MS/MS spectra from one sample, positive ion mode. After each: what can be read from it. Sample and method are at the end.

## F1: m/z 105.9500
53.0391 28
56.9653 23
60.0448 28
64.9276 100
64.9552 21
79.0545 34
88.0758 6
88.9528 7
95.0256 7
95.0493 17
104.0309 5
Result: Reads as inorganic or metal-containing ion. This scan alone may not settle the call. Eluted at 0.7 min.

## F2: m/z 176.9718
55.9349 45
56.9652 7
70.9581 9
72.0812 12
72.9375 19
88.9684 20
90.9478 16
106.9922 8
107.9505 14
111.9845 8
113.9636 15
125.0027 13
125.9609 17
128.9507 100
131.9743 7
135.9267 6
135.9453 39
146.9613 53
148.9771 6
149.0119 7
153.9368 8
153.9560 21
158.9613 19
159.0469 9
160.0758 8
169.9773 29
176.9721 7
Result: Reads as inorganic or metal-containing ion. Eluted at 0.7 min.

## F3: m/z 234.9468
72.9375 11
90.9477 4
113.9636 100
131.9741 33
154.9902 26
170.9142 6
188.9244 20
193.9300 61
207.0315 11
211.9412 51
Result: Reads as inorganic or metal-containing ion. Eluted at 0.9 min.

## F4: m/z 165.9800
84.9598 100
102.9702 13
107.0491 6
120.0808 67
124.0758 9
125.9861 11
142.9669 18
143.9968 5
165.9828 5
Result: Reads as inorganic or metal-containing ion. Eluted at 0.8 min.

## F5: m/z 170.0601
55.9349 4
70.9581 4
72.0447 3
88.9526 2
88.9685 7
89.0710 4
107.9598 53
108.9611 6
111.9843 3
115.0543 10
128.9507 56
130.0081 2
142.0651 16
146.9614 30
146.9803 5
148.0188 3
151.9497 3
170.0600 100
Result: Tentative composition C11H8NO+. Some main peaks are unassigned, so the spectrum may be mixed. Eluted at 0.9 min.

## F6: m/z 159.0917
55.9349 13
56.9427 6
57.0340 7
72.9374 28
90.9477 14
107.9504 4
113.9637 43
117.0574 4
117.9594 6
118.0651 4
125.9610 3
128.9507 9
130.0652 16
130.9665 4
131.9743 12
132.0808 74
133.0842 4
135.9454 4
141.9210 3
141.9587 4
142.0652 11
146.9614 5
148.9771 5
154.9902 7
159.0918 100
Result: Ion formula C10H11N2+; adduct and structure open. This scan alone may not settle the call. Eluted at 0.9 min.

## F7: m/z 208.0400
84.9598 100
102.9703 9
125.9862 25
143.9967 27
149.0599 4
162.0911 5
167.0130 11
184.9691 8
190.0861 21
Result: Reads as inorganic or metal-containing ion. Eluted at 0.7 min.

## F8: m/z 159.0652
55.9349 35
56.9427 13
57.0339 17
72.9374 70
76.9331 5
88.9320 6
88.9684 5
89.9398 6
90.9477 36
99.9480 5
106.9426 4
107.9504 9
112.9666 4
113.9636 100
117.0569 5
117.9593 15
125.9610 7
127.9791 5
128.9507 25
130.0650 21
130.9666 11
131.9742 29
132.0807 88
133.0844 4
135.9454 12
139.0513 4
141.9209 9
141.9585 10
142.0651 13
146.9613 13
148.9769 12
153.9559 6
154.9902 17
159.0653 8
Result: Tentative composition C7H11O4+. The call may need more than this one scan. Some main peaks are unassigned, so the spectrum may be mixed. Eluted at 0.8 min.

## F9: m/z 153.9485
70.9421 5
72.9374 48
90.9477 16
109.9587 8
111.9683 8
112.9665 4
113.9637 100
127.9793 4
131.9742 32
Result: Reads as inorganic or metal-containing ion. Eluted at 0.9 min.

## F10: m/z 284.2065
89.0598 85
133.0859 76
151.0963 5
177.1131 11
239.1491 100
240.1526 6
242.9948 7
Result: Tentatively 3,6,9,12,15-Pentaoxaheptadecan-1-ol, CCOCCOCCOCCOCCOCCO (C12H26O6, [M+NH4]+). Likely class: Organooxygen compounds. Eluted at 0.8 min.
Structure candidates for C12H26O6 [M+NH4]+, most likely first: 3,6,9,12,15-Pentaoxaheptadecan-1-ol, CCOCCOCCOCCOCCOCCO (55%); something else (45%)
Fragment ions: 239.1491: C10H23O6+; 151.0963: C6H15O4+; 133.0859: C6H13O3+; 89.0598: C4H9O2+

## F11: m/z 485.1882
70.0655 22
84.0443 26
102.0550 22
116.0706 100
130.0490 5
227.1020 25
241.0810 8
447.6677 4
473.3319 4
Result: Ion C20H29N4O10+, likely [M+H]+ of C20H28N4O10; structure open. Eluted at 0.8 min.
Structure candidates, most likely first: O=C(O)CCC(NC(=O)C1CCC(=O)N1)C(=O)NC(CCC(=O)O)C(=O)N1CCCC1C(=O)O as [M+H]+ (in silico) (13%); NC(CCC(=O)O)C(=O)NC(CCC(=O)O)C(=O)NC(CCC(=O)O)C(=O)N1CCCC1C(=O)O as [M+H-H2O]+ (in silico) (8%); something else (79%)
Fragment ions: 241.0810: C10H13N2O5+; 227.1020: C10H15N2O4+; 130.0490: C5H8NO3+; 116.0706: C5H10NO2+; 102.0550: C4H8NO2+; 84.0443: C4H6NO+; 70.0655: C4H8N+

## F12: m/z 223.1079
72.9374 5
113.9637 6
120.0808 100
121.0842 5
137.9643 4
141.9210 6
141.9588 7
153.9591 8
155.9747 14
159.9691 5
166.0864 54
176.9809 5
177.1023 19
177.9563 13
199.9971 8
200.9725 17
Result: Likely Glycyl-phenylalanine, NCC(=O)NC(Cc1ccccc1)C(=O)O or a close isomer (C11H14N2O3, [M+H]+). Likely class: Carboxylic acids and derivatives. Eluted at 0.9 min.
Structure candidates for C11H14N2O3 [M+H]+, most likely first: Glycyl-phenylalanine, NCC(=O)NC(Cc1ccccc1)C(=O)O (86%); something else (14%)
Fragment ions: 177.1023: C10H13N2O+; 166.0864: C9H12NO2+; 120.0808: C8H10N+

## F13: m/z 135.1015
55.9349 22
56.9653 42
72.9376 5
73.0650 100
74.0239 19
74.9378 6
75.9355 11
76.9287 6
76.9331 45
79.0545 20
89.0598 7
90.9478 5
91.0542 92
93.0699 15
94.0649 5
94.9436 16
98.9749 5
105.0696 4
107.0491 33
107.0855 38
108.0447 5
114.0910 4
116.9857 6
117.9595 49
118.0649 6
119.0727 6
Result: [M+H]+ of C6H14O3, probably 2-(2-Ethoxyethoxy)ethanol, CCOCCOCCO. Some main peaks are unassigned, so the spectrum may be mixed. Eluted at 0.8 min.

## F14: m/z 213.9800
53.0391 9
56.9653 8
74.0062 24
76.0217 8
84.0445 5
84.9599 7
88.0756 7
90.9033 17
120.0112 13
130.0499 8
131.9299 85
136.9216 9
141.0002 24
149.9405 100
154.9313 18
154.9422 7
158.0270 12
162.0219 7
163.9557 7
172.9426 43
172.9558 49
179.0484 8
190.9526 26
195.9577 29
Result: Reads as inorganic or metal-containing ion. Eluted at 0.8 min.

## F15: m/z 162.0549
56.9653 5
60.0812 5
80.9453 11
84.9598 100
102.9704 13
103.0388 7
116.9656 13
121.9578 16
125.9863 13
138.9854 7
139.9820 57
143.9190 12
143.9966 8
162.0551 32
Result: Likely magnesium adduct ion: MgC3H12N3OS+. Eluted at 0.8 min.

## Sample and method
Organism or sample type: Mus musculus
MS platform: Q Exactive
Sample metadata: method: C18 reverse phase, positive mode, Q Exactive; treatment: sleep deprivation; extract: methanol-water (4:1); strain: C57BL/6N; material: serum
Title: ONR Primary - plasma
